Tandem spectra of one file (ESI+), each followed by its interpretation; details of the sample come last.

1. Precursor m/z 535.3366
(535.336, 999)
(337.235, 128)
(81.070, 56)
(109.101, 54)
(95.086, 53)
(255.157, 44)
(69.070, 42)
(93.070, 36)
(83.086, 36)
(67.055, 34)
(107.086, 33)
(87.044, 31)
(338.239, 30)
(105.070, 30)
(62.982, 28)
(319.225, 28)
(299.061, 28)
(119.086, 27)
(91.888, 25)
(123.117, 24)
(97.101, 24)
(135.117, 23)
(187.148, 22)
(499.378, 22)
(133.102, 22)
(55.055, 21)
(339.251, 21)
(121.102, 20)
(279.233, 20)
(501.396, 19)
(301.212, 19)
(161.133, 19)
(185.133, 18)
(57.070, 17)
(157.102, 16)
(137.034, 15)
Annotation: Best ion formula, uncertain: C27H48N2NaO7+. This ion alone may not settle the call. Estimated probability 0.67. Observed at 413 s.
Fragment ions: 55.055 = C4H7+; 57.070 = C4H9+; 67.055 = C5H7+; 69.070 = C5H9+; 81.070 = C6H9+; 83.086 = C6H11+; 87.044 = C4H7O2+; 93.070 = C7H9+; 95.086 = C7H11+; 97.101 = C7H13+; 105.070 = C8H9+; 107.086 = C8H11+; 109.101 = C8H13+; 119.086 = C9H11+; 121.102 = C9H13+; 123.117 = C9H15+; 133.102 = C10H13+; 135.117 = C10H15+; 157.102 = C12H13+; 161.133 = C12H17+; 185.133 = C14H17+; 187.148 = C14H19+; 255.157 = C12H24NaO4+; 279.233 = C18H31O2+; 301.212 = C15H29N2O4+; 319.225 = C18H32NaO3+; 337.235 = C18H34NaO4+; 339.251 = C18H36NaO4+; 535.336 = C27H48N2NaO7+ precursor

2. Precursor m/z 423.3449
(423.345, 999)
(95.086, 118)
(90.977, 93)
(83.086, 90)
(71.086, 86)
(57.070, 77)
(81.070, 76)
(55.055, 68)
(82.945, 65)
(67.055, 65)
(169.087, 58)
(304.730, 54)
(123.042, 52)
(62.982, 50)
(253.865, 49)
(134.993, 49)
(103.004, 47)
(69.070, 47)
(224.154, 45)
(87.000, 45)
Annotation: Best ion formula, uncertain: C24H48NaO4+. Estimated probability 0.51. Observed at 419 s.
Fragment ions: 55.055 = C4H7+; 57.070 = C4H9+; 67.055 = C5H7+; 69.070 = C5H9+; 71.086 = C5H11+; 81.070 = C6H9+; 83.086 = C6H11+; 95.086 = C7H11+; 123.042 = C5H8NaO2+; 423.345 = C24H48NaO4+ precursor

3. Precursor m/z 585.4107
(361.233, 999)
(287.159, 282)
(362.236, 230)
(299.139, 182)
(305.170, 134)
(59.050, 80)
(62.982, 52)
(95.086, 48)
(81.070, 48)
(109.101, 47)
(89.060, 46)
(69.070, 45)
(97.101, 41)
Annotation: Best ion formula, uncertain: C31H57N2O8+. A better scan would help confirm this. Estimated probability 0.74. Observed at 423 s.
Fragment ions: 59.050 = C3H7O+; 69.070 = C5H9+; 81.070 = C6H9+; 95.086 = C7H11+; 97.101 = C7H13+; 109.101 = C8H13+; 299.139 = C17H19N2O3+; 361.233 = C17H33N2O6+

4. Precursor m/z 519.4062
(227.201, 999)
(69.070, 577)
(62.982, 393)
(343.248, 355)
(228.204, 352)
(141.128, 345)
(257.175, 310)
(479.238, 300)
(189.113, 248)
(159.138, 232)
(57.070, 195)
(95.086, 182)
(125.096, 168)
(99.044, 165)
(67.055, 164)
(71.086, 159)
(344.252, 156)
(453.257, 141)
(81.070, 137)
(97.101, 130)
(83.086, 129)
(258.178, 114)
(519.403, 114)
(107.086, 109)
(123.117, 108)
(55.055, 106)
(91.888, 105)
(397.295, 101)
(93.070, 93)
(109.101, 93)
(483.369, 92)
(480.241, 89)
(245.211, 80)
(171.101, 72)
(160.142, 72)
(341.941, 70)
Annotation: Best ion formula, uncertain: C32H55O5+. A better scan would help confirm this. Estimated probability 0.70. Observed at 417 s.
Fragment ions: 55.055 = C4H7+; 57.070 = C4H9+; 67.055 = C5H7+; 69.070 = C5H9+; 71.086 = C5H11+; 81.070 = C6H9+; 83.086 = C6H11+; 93.070 = C7H9+; 95.086 = C7H11+; 97.101 = C7H13+; 99.044 = C5H7O2+; 107.086 = C8H11+; 109.101 = C8H13+; 123.117 = C9H15+; 125.096 = C8H13O+; 141.128 = C9H17O+; 159.138 = C9H19O2+; 171.101 = C9H15O3+; 189.113 = C9H17O4+; 227.201 = C14H27O2+; 245.211 = C14H29O3+; 257.175 = C14H25O4+; 343.248 = C19H35O5+; 397.295 = C23H41O5+; 519.403 = C32H55O5+ precursor

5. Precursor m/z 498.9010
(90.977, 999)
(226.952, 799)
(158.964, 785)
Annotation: Reads as salt cluster ion (C7H3O10F6Na6+). Estimated probability 0.96. Observed at 422 s.

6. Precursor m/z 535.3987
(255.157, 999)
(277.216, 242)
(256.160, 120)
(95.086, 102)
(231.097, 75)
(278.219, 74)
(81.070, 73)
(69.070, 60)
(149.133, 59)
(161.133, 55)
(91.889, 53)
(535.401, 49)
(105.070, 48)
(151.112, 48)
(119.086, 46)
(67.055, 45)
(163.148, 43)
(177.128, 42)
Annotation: Fragments with one fitting formula: 161.133 C12H17+, 149.133 C11H17+, 95.086 C7H11+, 81.070 C6H9+, 69.070 C5H9+. Formula: undetermined. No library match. Observed at 422 s.

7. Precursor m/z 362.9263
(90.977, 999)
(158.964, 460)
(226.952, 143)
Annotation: Reads as salt cluster ion (C5H5O10Na6+). Estimated probability 0.94. Observed at 415 s.

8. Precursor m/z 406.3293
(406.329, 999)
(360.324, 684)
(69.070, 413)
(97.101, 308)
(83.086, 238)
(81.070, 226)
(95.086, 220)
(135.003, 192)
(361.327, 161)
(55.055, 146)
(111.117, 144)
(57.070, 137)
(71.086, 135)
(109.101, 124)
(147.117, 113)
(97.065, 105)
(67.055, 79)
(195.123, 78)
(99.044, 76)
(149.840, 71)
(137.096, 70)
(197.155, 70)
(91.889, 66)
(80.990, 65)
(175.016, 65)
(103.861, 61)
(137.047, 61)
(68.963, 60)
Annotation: Ion C23H45NNaO3+, likely [M+Na]+ of C23H45NO3; structure open. This ion alone may not settle the call. Estimated probability 0.83. Observed at 421 s.
Fragment ions: 55.055 = C4H7+; 57.070 = C4H9+; 67.055 = C5H7+; 69.070 = C5H9+; 71.086 = C5H11+; 81.070 = C6H9+; 83.086 = C6H11+; 95.086 = C7H11+; 97.065 = C6H9O+; 97.101 = C7H13+; 99.044 = C5H7O2+; 109.101 = C8H13+; 111.117 = C8H15+; 137.096 = C9H13O+; 147.117 = C11H15+; 360.324 = C22H43NNaO+; 406.329 = C23H45NNaO3+ precursor

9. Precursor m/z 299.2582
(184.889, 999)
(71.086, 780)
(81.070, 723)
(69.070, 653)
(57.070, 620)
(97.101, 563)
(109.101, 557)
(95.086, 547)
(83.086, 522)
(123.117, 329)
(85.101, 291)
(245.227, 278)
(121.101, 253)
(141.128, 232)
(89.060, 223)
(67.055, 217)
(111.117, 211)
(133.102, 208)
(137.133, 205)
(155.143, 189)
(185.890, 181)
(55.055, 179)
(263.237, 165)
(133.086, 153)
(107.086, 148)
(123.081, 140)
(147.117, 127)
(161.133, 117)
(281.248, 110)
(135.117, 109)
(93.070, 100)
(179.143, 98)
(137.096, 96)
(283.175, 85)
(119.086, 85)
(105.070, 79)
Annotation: The ion is C18H35O3+. Estimated probability 1.00. Observed at 418 s.
Fragment ions: 55.055 = C4H7+; 57.070 = C4H9+; 67.055 = C5H7+; 69.070 = C5H9+; 71.086 = C5H11+; 81.070 = C6H9+; 83.086 = C6H11+; 85.101 = C6H13+; 93.070 = C7H9+; 95.086 = C7H11+; 97.101 = C7H13+; 105.070 = C8H9+; 107.086 = C8H11+; 109.101 = C8H13+; 111.117 = C8H15+; 119.086 = C9H11+; 121.101 = C9H13+; 123.081 = C8H11O+; 123.117 = C9H15+; 133.102 = C10H13+; 135.117 = C10H15+; 137.096 = C9H13O+; 137.133 = C10H17+; 141.128 = C9H17O+; 147.117 = C11H15+; 155.143 = C10H19O+; 161.133 = C12H17+; 245.227 = C18H29+; 263.237 = C18H31O+; 281.248 = C18H33O2+

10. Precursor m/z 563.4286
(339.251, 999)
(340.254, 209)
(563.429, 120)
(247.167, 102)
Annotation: Best ion formula, uncertain: C32H60NaO6+. Estimated probability 0.59. Observed at 419 s.
Fragment ions: 247.167 = C14H24NaO2+; 339.251 = C18H36NaO4+; 563.429 = C32H60NaO6+ precursor

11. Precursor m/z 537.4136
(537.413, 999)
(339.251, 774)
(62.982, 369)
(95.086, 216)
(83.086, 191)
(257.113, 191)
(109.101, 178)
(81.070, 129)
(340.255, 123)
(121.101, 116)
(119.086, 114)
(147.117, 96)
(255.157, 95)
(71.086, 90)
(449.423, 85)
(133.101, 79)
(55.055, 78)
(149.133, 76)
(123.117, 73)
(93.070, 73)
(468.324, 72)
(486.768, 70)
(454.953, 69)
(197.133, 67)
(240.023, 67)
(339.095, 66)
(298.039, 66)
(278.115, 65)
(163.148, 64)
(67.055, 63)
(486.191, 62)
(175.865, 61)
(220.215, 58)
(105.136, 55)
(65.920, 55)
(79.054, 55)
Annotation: Fragments with one fitting formula: 163.148 C12H19+, 149.133 C11H17+, 147.117 C11H15+, 133.101 C10H13+, 123.117 C9H15+, 121.101 C9H13+, 119.086 C9H11+, 109.101 C8H13+, 95.086 C7H11+, 93.070 C7H9+, 83.086 C6H11+, 81.070 C6H9+, 79.054 C6H7+, 71.086 C5H11+, 67.055 C5H7+, 55.055 C4H7+. Formula: undetermined. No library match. Observed at 417 s.

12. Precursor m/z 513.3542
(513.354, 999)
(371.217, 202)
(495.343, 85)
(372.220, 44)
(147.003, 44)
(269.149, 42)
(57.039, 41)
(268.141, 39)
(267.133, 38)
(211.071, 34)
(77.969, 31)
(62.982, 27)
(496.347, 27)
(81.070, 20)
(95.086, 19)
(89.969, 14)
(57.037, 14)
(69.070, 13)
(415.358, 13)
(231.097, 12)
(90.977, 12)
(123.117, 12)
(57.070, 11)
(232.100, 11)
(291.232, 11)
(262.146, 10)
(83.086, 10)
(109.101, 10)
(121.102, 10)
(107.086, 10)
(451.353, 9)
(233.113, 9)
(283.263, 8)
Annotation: Best ion formula, uncertain: C27H49N2O7+. A better scan would help confirm this. Estimated probability 0.78. Observed at 413 s.
Fragment ions: 57.070 = C4H9+; 69.070 = C5H9+; 81.070 = C6H9+; 83.086 = C6H11+; 95.086 = C7H11+; 107.086 = C8H11+; 109.101 = C8H13+; 121.102 = C9H13+; 123.117 = C9H15+; 147.003 = C3H3N2O5+; 211.071 = C9H11N2O4+; 231.097 = C9H15N2O5+; 267.133 = C13H19N2O4+; 283.263 = C18H35O2+; 291.232 = C19H31O2+; 371.217 = C18H31N2O6+; 451.353 = C26H47N2O4+; 495.343 = C27H47N2O6+; 513.354 = C27H49N2O7+ precursor

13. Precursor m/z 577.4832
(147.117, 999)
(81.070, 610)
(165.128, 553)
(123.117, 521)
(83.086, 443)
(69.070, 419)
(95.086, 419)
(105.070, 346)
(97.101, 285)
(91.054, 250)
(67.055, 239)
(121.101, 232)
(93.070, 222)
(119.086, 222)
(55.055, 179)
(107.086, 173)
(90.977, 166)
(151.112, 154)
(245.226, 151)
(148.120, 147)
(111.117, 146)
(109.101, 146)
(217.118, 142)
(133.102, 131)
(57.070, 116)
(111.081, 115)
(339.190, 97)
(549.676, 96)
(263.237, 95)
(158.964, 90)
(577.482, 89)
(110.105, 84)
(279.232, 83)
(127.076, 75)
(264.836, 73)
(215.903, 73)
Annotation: Best ion formula, uncertain: C36H65O5+. This spectrum alone may not be enough to confirm it. Estimated probability 0.71. Observed at 421 s.
Fragment ions: 55.055 = C4H7+; 57.070 = C4H9+; 67.055 = C5H7+; 69.070 = C5H9+; 81.070 = C6H9+; 83.086 = C6H11+; 91.054 = C7H7+; 93.070 = C7H9+; 95.086 = C7H11+; 97.101 = C7H13+; 105.070 = C8H9+; 107.086 = C8H11+; 109.101 = C8H13+; 111.081 = C7H11O+; 111.117 = C8H15+; 119.086 = C9H11+; 121.101 = C9H13+; 123.117 = C9H15+; 127.076 = C7H11O2+; 133.102 = C10H13+; 147.117 = C11H15+; 151.112 = C10H15O+; 165.128 = C11H17O+; 245.226 = C18H29+; 263.237 = C18H31O+; 279.232 = C18H31O2+; 577.482 = C36H65O5+ precursor

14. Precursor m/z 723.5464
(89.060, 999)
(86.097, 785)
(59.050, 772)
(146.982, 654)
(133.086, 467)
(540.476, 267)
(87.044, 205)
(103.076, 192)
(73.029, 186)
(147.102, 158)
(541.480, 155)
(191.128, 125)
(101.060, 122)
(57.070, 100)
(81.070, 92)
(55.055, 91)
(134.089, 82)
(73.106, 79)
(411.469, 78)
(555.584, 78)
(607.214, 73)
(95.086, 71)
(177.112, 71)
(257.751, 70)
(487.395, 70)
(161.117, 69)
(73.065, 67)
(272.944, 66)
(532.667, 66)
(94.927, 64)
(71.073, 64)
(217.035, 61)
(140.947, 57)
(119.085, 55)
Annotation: Fragments with one fitting formula: 161.117 C8H17O3+, 147.102 C7H15O3+, 133.086 C6H13O3+, 119.085 C9H11+, 103.076 C5H11O2+, 101.060 C5H9O2+, 95.086 C7H11+, 89.060 C4H9O2+, 87.044 C4H7O2+, 86.097 C5H12N+, 81.070 C6H9+, 73.065 C4H9O+, 73.029 C3H5O2+, 59.050 C3H7O+, 57.070 C4H9+, 55.055 C4H7+. Formula: undetermined. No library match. Observed at 414 s.

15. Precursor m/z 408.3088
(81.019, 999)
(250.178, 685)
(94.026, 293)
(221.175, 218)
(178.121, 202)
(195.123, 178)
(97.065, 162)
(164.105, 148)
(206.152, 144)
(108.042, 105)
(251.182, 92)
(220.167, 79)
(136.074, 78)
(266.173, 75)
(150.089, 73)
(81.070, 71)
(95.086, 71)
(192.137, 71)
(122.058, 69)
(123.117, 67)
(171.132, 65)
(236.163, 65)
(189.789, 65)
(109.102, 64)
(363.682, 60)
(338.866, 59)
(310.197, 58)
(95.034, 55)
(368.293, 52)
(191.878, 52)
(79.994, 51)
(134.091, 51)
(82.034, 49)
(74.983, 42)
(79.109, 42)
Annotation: Fragments with one fitting formula: 123.117 C9H15+, 109.102 C8H13+, 97.065 C6H9O+, 95.086 C7H11+, 81.070 C6H9+. Formula: undetermined. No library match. Observed at 417 s.

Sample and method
Source: Homo sapiens
Acquired on: Q Exactive
Study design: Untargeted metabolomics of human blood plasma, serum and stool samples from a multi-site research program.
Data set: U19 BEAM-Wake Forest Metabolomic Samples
Keywords: Serum, Plasma, Fecal
